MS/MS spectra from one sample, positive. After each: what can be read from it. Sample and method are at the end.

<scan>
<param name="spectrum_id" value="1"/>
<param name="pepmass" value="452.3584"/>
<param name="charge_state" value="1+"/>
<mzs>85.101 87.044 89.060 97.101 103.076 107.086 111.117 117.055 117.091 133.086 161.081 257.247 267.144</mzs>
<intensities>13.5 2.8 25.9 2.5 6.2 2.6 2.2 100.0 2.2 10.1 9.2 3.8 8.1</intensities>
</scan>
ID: Tentatively CCCCCCCCCCCCOCCOCCOCCOCCOCC(=O)OC or a related isomer (C23H46O7, [M+NH4]+). Class: Carboxylic acids and derivatives. Observed at 11.2 min.
Ranked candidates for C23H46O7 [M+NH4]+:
  CCCCCCCCCCCCOCCOCCOCCOCCOCC(=O)OC: 0.59
  something else: 0.41
Assigned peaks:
  85.101 = C6H13+
  89.060 = C4H9O2+
  103.076 = C5H11O2+
  117.055 = C5H9O3+
  161.081 = C7H13O4+
  267.144 = C11H23O7+

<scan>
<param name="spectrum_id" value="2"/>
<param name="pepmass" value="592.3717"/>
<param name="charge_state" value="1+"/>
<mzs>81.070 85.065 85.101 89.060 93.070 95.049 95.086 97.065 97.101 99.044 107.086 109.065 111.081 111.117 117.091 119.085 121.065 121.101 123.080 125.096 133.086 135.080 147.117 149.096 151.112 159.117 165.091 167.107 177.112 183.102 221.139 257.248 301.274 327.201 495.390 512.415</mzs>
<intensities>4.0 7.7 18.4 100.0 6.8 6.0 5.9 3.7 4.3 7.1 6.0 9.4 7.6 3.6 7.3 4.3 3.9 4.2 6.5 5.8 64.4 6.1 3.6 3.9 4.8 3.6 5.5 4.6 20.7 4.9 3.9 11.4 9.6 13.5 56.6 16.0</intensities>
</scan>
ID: Tentatively CCCCCCCCCCCCOCCOCCOCCOCCOCCOCCOCCOS(=O)(=O)O or a related isomer (C26H54O11S, [M+NH4]+). Observed at 10.8 min.
Ranked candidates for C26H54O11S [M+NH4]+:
  CCCCCCCCCCCCOCCOCCOCCOCCOCCOCCOCCOS(=O)(=O)O: 0.54
  something else: 0.46
Assigned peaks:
  85.065 = C5H9O+
  85.101 = C6H13+
  89.060 = C4H9O2+
  93.070 = C7H9+
  95.049 = C6H7O+
  95.086 = C7H11+
  97.101 = C7H13+
  99.044 = C5H7O2+
  107.086 = C8H11+
  109.065 = C7H9O+
  111.081 = C7H11O+
  117.091 = C6H13O2+
  119.085 = C9H11+
  125.096 = C8H13O+
  151.112 = C10H15O+
  165.091 = C10H13O2+
  167.107 = C10H15O2+
  177.112 = C8H17O4+
  183.102 = C10H15O3+
  257.248 = C16H33O2+
  301.274 = C18H37O3+
  327.201 = C14H31O8+
  495.390 = C26H55O8+

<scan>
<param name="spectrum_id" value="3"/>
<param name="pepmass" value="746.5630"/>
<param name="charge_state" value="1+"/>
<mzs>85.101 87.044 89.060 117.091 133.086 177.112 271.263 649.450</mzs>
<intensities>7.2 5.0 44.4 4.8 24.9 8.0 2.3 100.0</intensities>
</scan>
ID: Tentative composition C37H80NO13+. This scan alone may not settle the call. Some main peaks are unassigned, so the spectrum may be mixed. Observed at 11.0 min.

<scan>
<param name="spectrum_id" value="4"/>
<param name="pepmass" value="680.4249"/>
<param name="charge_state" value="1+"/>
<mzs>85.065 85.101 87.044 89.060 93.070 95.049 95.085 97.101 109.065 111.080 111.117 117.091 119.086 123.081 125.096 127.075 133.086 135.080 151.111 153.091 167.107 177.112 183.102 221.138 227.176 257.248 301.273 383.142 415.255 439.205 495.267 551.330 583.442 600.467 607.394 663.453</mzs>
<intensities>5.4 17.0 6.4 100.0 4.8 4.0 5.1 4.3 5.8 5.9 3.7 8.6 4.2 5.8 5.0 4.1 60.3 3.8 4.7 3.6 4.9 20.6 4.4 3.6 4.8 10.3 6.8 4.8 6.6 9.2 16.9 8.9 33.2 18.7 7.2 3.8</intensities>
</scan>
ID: Tentatively CCCCCCCCCCCCOCCOCCOCCOCCOCCOCCOCCOCCOCCOS(=O)(=O)O or a related isomer (C30H62O13S, [M+NH4]+). Observed at 11.0 min.
Ranked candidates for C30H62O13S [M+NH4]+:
  CCCCCCCCCCCCOCCOCCOCCOCCOCCOCCOCCOCCOCCOS(=O)(=O)O: 0.57
  something else: 0.43
Assigned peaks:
  85.065 = C5H9O+
  85.101 = C6H13+
  87.044 = C4H7O2+
  89.060 = C4H9O2+
  93.070 = C7H9+
  95.085 = C7H11+
  97.101 = C7H13+
  109.065 = C7H9O+
  111.080 = C7H11O+
  117.091 = C6H13O2+
  119.086 = C9H11+
  125.096 = C8H13O+
  127.075 = C7H11O2+
  151.111 = C10H15O+
  167.107 = C10H15O2+
  177.112 = C8H17O4+
  183.102 = C10H15O3+
  257.248 = C16H33O2+
  301.273 = C18H37O3+
  415.255 = C18H39O10+
  583.442 = C30H63O10+

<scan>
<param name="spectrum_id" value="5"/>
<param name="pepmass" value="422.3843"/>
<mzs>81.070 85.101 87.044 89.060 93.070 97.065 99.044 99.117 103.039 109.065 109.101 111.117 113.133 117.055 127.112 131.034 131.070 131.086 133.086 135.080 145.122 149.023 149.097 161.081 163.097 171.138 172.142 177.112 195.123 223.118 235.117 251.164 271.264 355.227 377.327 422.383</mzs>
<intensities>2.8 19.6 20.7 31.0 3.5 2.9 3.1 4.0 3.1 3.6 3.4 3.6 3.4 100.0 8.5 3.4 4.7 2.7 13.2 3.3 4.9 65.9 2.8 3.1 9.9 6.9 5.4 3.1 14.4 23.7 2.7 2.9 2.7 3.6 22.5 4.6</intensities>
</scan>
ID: C23H52NO5+; most likely C23H48O5 as [M+NH4]+. No structure assigned. This scan alone may not settle the call. Observed at 11.2 min.
Ranked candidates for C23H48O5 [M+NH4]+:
  2-[2-[2-(2-pentadecoxyethoxy)ethoxy]ethoxy]ethanol, CCCCCCCCCCCCCCCOCCOCCOCCOCCO: 0.41
  something else: 0.59
Assigned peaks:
  85.101 = C6H13+
  87.044 = C4H7O2+
  117.055 = C5H9O3+
  127.112 = C8H15O+
  131.070 = C6H11O3+
  145.122 = C8H17O2+
  163.097 = C7H15O4+
  171.138 = C10H19O2+
  195.123 = C8H19O5+
  377.327 = C21H45O5+
  422.383 = C23H52NO5+ precursor

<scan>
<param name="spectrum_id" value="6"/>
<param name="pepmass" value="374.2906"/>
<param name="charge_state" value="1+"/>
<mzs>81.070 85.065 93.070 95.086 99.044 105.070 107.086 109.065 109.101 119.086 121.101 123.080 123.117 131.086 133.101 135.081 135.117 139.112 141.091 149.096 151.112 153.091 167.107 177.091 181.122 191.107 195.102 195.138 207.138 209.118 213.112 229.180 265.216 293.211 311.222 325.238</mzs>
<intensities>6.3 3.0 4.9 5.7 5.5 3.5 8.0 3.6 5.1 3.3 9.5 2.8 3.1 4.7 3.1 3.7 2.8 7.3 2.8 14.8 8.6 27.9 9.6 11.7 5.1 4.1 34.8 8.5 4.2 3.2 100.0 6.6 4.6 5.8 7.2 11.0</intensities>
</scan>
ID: Tentative composition C20H40NO5+. This scan alone may not settle the call. Observed at 10.9 min.
Assigned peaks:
  81.070 = C6H9+
  93.070 = C7H9+
  95.086 = C7H11+
  99.044 = C5H7O2+
  107.086 = C8H11+
  109.101 = C8H13+
  131.086 = C10H11+
  139.112 = C9H15O+
  151.112 = C10H15O+
  153.091 = C9H13O2+
  167.107 = C10H15O2+
  177.091 = C11H13O2+
  181.122 = C11H17O2+
  191.107 = C12H15O2+
  195.102 = C11H15O3+
  195.138 = C12H19O2+
  229.180 = C13H25O3+
  265.216 = C17H29O2+
  293.211 = C18H29O3+
  311.222 = C18H31O4+
  325.238 = C19H33O4+

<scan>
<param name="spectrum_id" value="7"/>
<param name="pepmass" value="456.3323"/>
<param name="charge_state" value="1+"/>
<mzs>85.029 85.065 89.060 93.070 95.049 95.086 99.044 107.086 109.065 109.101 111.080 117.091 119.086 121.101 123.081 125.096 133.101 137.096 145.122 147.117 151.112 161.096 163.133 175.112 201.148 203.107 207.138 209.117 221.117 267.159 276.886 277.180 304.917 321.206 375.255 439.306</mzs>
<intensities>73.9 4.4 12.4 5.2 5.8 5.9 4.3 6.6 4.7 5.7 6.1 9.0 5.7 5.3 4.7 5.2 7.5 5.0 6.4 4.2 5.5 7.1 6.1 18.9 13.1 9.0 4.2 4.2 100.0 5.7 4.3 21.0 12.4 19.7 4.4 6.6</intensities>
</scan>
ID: Tentative composition C25H46NO6+. Observed at 10.8 min.
Assigned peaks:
  85.029 = C4H5O2+
  85.065 = C5H9O+
  93.070 = C7H9+
  95.049 = C6H7O+
  95.086 = C7H11+
  99.044 = C5H7O2+
  107.086 = C8H11+
  109.065 = C7H9O+
  109.101 = C8H13+
  111.080 = C7H11O+
  117.091 = C6H13O2+
  119.086 = C9H11+
  125.096 = C8H13O+
  137.096 = C9H13O+
  145.122 = C8H17O2+
  147.117 = C11H15+
  151.112 = C10H15O+
  161.096 = C11H13O+
  163.133 = C8H19O3+
  175.112 = C12H15O+
  201.148 = C11H21O3+
  203.107 = C13H15O2+
  207.138 = C13H19O2+
  209.117 = C12H17O3+
  221.117 = C13H17O3+
  267.159 = C15H23O4+
  439.306 = C25H43O6+

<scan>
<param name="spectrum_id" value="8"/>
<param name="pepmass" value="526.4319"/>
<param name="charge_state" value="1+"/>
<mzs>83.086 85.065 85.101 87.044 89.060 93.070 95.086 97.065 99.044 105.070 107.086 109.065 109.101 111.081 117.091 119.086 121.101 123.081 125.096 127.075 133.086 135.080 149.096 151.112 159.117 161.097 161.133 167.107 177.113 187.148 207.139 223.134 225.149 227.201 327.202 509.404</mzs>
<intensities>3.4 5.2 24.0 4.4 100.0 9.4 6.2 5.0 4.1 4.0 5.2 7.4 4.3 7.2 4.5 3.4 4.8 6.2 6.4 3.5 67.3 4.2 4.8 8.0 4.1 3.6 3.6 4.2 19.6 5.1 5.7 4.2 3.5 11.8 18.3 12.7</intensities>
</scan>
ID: C27H60NO8+; most likely C27H56O8 as [M+NH4]+. No structure assigned. Class: Organooxygen compounds. This scan alone may not settle the call. Observed at 11.0 min.
Ranked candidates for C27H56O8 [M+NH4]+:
  CCCCCCCCCCCCCOCCOCCOCCOCCOCCOCCOCCO: 0.30
  CC(C)CCCCCCCCCCOCCOCCOCCOCCOCCOCCOCCO: 0.13
  something else: 0.57
Assigned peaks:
  85.065 = C5H9O+
  85.101 = C6H13+
  87.044 = C4H7O2+
  93.070 = C7H9+
  95.086 = C7H11+
  97.065 = C6H9O+
  99.044 = C5H7O2+
  107.086 = C8H11+
  109.065 = C7H9O+
  109.101 = C8H13+
  111.081 = C7H11O+
  117.091 = C6H13O2+
  125.096 = C8H13O+
  151.112 = C10H15O+
  159.117 = C12H15+
  167.107 = C10H15O2+
  187.148 = C14H19+
  207.139 = C13H19O2+
  223.134 = C13H19O3+
  227.201 = C14H27O2+
  327.202 = C14H31O8+
  509.404 = C27H57O8+

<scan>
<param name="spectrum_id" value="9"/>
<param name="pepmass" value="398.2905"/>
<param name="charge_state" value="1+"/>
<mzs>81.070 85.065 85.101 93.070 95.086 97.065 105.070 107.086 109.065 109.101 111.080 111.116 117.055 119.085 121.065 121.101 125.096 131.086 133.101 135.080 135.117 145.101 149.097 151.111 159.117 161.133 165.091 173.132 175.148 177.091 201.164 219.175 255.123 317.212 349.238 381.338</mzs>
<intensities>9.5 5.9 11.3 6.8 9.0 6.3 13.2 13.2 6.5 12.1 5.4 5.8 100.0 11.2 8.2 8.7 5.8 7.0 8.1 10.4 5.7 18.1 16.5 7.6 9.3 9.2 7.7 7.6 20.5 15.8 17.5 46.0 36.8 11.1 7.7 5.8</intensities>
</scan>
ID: Tentative composition C22H40NO5+. This spectrum alone may not be enough to confirm it. Observed at 11.0 min.
Assigned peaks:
  81.070 = C6H9+
  85.065 = C5H9O+
  85.101 = C6H13+
  93.070 = C7H9+
  95.086 = C7H11+
  97.065 = C6H9O+
  105.070 = C8H9+
  107.086 = C8H11+
  109.065 = C7H9O+
  109.101 = C8H13+
  111.080 = C7H11O+
  111.116 = C8H15+
  117.055 = C5H9O3+
  119.085 = C9H11+
  121.065 = C8H9O+
  125.096 = C8H13O+
  131.086 = C10H11+
  135.117 = C10H15+
  145.101 = C11H13+
  151.111 = C10H15O+
  159.117 = C12H15+
  161.133 = C12H17+
  165.091 = C10H13O2+
  173.132 = C13H17+
  175.148 = C13H19+
  177.091 = C11H13O2+
  201.164 = C15H21+
  219.175 = C15H23O+
  255.123 = C13H19O5+
  349.238 = C21H33O4+

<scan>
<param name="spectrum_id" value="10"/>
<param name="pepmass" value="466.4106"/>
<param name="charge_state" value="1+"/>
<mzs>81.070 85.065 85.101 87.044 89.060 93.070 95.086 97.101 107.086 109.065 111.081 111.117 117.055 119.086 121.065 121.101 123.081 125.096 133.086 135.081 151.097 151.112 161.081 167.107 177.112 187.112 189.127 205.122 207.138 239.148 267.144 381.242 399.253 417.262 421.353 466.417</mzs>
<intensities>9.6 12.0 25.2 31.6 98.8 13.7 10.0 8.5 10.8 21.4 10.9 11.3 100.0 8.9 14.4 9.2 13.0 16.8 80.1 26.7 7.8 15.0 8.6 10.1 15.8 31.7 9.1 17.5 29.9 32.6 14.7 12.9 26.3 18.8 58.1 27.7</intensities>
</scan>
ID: Tentatively CCCCCCCCCCCCCCCOCCOCCOCCOCCOCCO or a related isomer (C25H52O6, [M+NH4]+). Class: Organooxygen compounds. This scan alone may not settle the call. Observed at 11.1 min.
Ranked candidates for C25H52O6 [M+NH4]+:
  CCCCCCCCCCCCCCCOCCOCCOCCOCCOCCO: 0.20
  something else: 0.80
Assigned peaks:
  81.070 = C6H9+
  85.065 = C5H9O+
  85.101 = C6H13+
  87.044 = C4H7O2+
  93.070 = C7H9+
  95.086 = C7H11+
  97.101 = C7H13+
  107.086 = C8H11+
  109.065 = C7H9O+
  111.081 = C7H11O+
  111.117 = C8H15+
  117.055 = C5H9O3+
  119.086 = C9H11+
  121.065 = C8H9O+
  125.096 = C8H13O+
  151.097 = C6H15O4+
  151.112 = C10H15O+
  161.081 = C7H13O4+
  167.107 = C10H15O2+
  189.127 = C13H17O+
  207.138 = C13H19O2+
  421.353 = C23H49O6+

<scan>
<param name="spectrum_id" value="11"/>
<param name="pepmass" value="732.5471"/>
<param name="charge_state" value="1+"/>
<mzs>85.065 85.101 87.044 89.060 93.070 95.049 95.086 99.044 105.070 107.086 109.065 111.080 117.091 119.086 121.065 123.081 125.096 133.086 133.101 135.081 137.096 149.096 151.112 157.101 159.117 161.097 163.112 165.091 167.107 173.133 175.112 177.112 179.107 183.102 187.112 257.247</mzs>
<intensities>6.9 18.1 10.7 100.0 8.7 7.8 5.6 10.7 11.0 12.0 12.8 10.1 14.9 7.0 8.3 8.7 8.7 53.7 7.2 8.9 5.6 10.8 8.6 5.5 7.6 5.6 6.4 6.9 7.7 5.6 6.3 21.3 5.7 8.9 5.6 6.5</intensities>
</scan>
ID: C36H78NO13+; most likely C36H74O13 as [M+NH4]+. No structure assigned. Observed at 10.8 min.
Ranked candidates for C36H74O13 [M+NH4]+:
  CCCCCCCCCCCCOCCOCCOCCOCCOCCOCCOCCOCCOCCOCCOCCOCCO: 0.38
  CCCCCCCCOCCOCCOCCOCCOCCOCCOCCOCCOCCOCCOCCOCCOCCCC: 0.03
  CCCCCCCOCCOCCOCCOCCOCCOCCOCCOCCOCCOCCOCCOCCOCCCCC: 0.03
  CCCCCCOCCOCCOCCOCCOCCOCCOCCOCCOCCOCCOCCOCCOCCCCCC: 0.03
  something else: 0.53
Assigned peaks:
  85.065 = C5H9O+
  85.101 = C6H13+
  87.044 = C4H7O2+
  89.060 = C4H9O2+
  93.070 = C7H9+
  95.049 = C6H7O+
  95.086 = C7H11+
  99.044 = C5H7O2+
  105.070 = C8H9+
  107.086 = C8H11+
  109.065 = C7H9O+
  111.080 = C7H11O+
  117.091 = C6H13O2+
  119.086 = C9H11+
  121.065 = C8H9O+
  125.096 = C8H13O+
  137.096 = C9H13O+
  151.112 = C10H15O+
  157.101 = C12H13+
  159.117 = C12H15+
  161.097 = C11H13O+
  163.112 = C11H15O+
  165.091 = C10H13O2+
  167.107 = C10H15O2+
  173.133 = C13H17+
  175.112 = C12H15O+
  177.112 = C8H17O4+
  179.107 = C11H15O2+
  183.102 = C10H15O3+
  187.112 = C13H15O+
  257.247 = C16H33O2+

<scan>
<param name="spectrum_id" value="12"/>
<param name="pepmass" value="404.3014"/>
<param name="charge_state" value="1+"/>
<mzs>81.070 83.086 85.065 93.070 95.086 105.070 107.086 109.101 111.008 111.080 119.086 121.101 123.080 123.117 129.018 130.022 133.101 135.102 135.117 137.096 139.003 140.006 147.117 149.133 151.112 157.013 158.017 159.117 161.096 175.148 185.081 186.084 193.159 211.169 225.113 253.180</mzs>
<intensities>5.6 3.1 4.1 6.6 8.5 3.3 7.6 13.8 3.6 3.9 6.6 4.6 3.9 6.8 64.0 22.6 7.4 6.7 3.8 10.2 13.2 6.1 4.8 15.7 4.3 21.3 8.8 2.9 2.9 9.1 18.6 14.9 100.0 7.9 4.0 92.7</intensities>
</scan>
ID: Fragments with one fitting formula: 157.013 C6H5O5+, 149.133 C11H17+, 137.096 C9H13O+, 135.102 C6H15O3+, 129.018 C5H5O4+, 123.117 C9H15+, 119.086 C9H11+, 109.101 C8H13+, 107.086 C8H11+, 95.086 C7H11+, 93.070 C7H9+, 81.070 C6H9+. Observed at 10.8 min.

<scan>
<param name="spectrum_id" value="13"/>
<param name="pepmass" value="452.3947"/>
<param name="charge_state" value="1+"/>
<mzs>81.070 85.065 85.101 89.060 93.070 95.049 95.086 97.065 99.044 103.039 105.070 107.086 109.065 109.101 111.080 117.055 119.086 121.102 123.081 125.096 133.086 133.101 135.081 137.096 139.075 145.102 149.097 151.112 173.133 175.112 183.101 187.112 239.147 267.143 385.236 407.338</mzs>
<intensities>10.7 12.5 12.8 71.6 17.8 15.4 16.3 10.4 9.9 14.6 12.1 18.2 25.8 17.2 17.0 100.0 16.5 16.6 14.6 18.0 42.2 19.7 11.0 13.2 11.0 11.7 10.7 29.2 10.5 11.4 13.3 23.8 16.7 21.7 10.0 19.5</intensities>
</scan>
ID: Tentatively CCCCCCCCCCCCCCOCCOCCOCCOCCOCCO or a related isomer (C24H50O6, [M+NH4]+). This scan alone may not settle the call. Observed at 10.9 min.
Ranked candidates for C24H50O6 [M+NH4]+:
  CCCCCCCCCCCCCCOCCOCCOCCOCCOCCO: 0.59
  something else: 0.41
Assigned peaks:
  81.070 = C6H9+
  85.065 = C5H9O+
  85.101 = C6H13+
  93.070 = C7H9+
  95.049 = C6H7O+
  95.086 = C7H11+
  97.065 = C6H9O+
  99.044 = C5H7O2+
  103.039 = C4H7O3+
  105.070 = C8H9+
  107.086 = C8H11+
  109.065 = C7H9O+
  109.101 = C8H13+
  111.080 = C7H11O+
  117.055 = C5H9O3+
  119.086 = C9H11+
  125.096 = C8H13O+
  137.096 = C9H13O+
  139.075 = C8H11O2+
  145.102 = C11H13+
  151.112 = C10H15O+
  173.133 = C13H17+
  175.112 = C12H15O+
  183.101 = C10H15O3+
  407.338 = C22H47O6+

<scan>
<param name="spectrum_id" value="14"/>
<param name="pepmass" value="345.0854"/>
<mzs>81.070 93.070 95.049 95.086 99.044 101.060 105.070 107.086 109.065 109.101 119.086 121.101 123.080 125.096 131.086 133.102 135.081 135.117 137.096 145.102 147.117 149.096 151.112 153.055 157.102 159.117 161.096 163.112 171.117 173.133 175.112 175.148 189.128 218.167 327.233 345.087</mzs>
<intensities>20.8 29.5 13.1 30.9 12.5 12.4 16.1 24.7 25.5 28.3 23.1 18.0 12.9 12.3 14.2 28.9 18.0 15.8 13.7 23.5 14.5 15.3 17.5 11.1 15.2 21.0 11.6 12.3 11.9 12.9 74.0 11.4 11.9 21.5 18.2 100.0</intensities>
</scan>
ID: Tentative formulas, best first: C13H18N2O7P+ (91% of fragment height). Fragments with one fitting formula: 163.112 C11H15O+, 153.055 C8H9O3+, 151.112 C10H15O+, 137.096 C9H13O+, 135.117 C10H15+, 131.086 C10H11+, 125.096 C8H13O+, 119.086 C9H11+, 109.101 C8H13+, 109.065 C7H9O+, 107.086 C8H11+, 105.070 C8H9+, 101.060 C5H9O2+, 99.044 C5H7O2+, 95.086 C7H11+, 95.049 C6H7O+, 93.070 C7H9+, 81.070 C6H9+. Observed at 10.8 min.

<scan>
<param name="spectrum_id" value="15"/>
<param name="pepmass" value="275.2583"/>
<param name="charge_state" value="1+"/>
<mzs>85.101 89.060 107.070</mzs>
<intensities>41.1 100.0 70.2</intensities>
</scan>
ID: [M+H]+ of C16H34O3; probably 2-(2-dodecoxyethoxy)ethanol, CCCCCCCCCCCCOCCOCCO or a near isomer. Observed at 10.9 min.
Ranked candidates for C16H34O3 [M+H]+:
  2-(2-dodecoxyethoxy)ethanol, CCCCCCCCCCCCOCCOCCO: 0.76
  something else: 0.24
Assigned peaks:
  85.101 = C6H13+
  107.070 = C4H11O3+

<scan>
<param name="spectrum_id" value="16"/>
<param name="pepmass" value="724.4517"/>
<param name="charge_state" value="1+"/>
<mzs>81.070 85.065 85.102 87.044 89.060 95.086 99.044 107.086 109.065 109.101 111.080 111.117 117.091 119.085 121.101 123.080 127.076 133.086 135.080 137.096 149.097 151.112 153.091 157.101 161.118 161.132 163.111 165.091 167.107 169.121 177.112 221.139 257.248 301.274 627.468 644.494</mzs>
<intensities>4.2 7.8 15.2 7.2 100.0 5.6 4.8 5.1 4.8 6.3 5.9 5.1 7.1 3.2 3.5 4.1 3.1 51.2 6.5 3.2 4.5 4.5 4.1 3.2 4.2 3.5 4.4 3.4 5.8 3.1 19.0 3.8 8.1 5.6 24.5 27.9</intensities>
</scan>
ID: C32H70NO14S+; most likely C32H66O14S as [M+NH4]+. No structure assigned. Observed at 11.1 min.
Ranked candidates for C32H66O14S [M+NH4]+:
  CCCCCCCCCCCCOCCOCCOCCOCCOCCOCCOCCOCCOCCOCCOS(=O)(=O)O: 0.44
  something else: 0.56
Assigned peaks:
  81.070 = C6H9+
  85.065 = C5H9O+
  85.102 = C6H13+
  87.044 = C4H7O2+
  89.060 = C4H9O2+
  95.086 = C7H11+
  99.044 = C5H7O2+
  107.086 = C8H11+
  109.065 = C7H9O+
  109.101 = C8H13+
  111.080 = C7H11O+
  111.117 = C8H15+
  117.091 = C6H13O2+
  151.112 = C10H15O+
  153.091 = C9H13O2+
  161.118 = C8H17O3+
  163.111 = C11H15O+
  167.107 = C10H15O2+
  177.112 = C8H17O4+
  257.248 = C16H33O2+
  301.274 = C18H37O3+
  627.468 = C32H67O11+

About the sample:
Source given for the study: environmental samples
Instrument: Q Exactive
Preparation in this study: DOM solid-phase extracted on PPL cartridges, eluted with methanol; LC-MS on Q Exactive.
Run details: material: seawater dissolved organic matter (PPL extract); extract: PPL solid-phase extraction, methanol; setting: water depth 12 m
Data set: DOM - Patagonia Fjord
